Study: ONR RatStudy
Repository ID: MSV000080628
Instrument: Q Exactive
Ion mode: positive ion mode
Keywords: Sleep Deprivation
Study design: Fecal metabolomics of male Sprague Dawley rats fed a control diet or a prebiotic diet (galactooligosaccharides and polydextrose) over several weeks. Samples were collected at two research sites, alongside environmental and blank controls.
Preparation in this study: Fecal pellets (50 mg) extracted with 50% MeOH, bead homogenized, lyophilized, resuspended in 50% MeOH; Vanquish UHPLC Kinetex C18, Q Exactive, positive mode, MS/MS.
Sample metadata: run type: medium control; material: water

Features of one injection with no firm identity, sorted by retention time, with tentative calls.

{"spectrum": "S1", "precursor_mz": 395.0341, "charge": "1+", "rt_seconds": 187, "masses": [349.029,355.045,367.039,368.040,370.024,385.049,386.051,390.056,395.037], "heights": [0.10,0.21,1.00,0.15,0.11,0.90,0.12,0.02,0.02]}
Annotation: Mass differences fit CO to 367.039, CH2O2 to 349.029.

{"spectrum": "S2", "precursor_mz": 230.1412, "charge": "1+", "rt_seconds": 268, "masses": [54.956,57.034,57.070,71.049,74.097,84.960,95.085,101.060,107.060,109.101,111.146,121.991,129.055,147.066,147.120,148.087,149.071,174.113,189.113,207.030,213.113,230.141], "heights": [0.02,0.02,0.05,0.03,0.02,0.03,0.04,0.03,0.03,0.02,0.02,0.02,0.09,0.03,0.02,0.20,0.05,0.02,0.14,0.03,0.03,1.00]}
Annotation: Ion formula probably C12H16N5+.
Peak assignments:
  m/z 57.070 C4H9+ loss of C8H7N5
  m/z 74.097 C4H12N+ loss of C8H4N4
  m/z 95.085 C7H11+ loss of C5H5N5
  m/z 107.060 C6H7N2+ loss of C6H9N3
  m/z 109.101 C8H13+ loss of C4H3N5
  m/z 147.066 C7H7N4+ loss of C5H9N
  m/z 148.087 C8H10N3+ loss of C4H6N2
  m/z 149.071 C6H7N5+•
  m/z 189.113 C10H13N4+ loss of C2H3N
  m/z 213.113 C12H13N4+ loss of NH3
  m/z 230.141 C12H16N5+ precursor

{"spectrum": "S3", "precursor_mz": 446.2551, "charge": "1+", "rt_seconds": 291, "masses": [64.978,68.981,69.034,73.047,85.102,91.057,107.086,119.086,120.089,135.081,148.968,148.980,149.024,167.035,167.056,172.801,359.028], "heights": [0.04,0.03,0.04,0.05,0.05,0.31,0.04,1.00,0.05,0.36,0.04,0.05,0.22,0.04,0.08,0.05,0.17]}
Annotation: C25H36NO6+; most likely C25H32O6 as [M+NH4]+. No structure assigned. A better scan would help confirm this.
Ranked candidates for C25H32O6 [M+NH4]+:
  Cc1ccc(C2OC(C(O)CO)C3OC(c4ccc(C)c(C)c4)OC(C)C3O2)cc1C: 11%
  Cc1ccc(C2OC3COC(c4ccc(C(C)C)cc4)OC3C(C(O)CO)O2)cc1C: 7%
  Cc1ccc(C2OCC3OC(c4ccc(C(C)C)cc4)OC(C(O)CO)C3O2)cc1C: 4%
  none of these: 78%
Peak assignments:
  m/z 85.102 C6H13+
  m/z 107.086 C8H11+
  m/z 119.086 C9H11+
  m/z 135.081 C9H11O+
  m/z 149.024 C8H5O3+
  m/z 167.035 C8H7O4+
  m/z 167.056 C5H11O6+

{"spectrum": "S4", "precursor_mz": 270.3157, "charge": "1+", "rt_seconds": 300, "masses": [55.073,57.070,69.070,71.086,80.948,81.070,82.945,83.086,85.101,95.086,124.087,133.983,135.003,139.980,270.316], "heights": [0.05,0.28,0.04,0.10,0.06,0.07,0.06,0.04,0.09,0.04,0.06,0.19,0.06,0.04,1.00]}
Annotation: Ion formula C18H40N+; adduct and structure open.

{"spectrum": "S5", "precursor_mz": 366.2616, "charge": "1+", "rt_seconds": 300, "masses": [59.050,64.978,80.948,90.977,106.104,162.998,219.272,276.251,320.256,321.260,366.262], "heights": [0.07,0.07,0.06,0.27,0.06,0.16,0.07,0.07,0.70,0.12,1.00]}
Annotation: Mass differences fit CH2O2 to 320.256.

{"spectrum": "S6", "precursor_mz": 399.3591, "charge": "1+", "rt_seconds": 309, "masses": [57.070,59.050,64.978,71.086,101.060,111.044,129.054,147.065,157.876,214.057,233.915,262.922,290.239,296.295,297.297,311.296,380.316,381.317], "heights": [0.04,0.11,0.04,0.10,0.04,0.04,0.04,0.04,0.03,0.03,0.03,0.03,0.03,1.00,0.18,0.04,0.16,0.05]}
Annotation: Likely pendecamaine, CCCCCCCCCCCCCCCC(=O)NCCC[N+](C)(C)CC(=O)[O-] or a close isomer (C23H46N2O3, [M+H]+). Likely class: Carboxylic acids and derivatives.
Ranked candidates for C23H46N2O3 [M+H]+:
  pendecamaine, CCCCCCCCCCCCCCCC(=O)NCCC[N+](C)(C)CC(=O)[O-]: 81%
  none of these: 19%
Peak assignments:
  m/z 57.070 C4H9+
  m/z 59.050 C3H7O+
  m/z 71.086 C5H11+
  m/z 101.060 C5H9O2+
  m/z 296.295 C19H38NO+ loss of C4H9NO2
  m/z 311.296 C20H39O2+ loss of C3H8N2O

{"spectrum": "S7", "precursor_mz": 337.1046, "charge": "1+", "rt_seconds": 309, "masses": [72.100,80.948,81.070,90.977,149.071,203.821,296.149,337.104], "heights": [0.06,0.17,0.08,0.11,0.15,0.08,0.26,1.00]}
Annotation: Ion formula probably C18H18NaO5+. Another ion of the same compound would help confirm this.
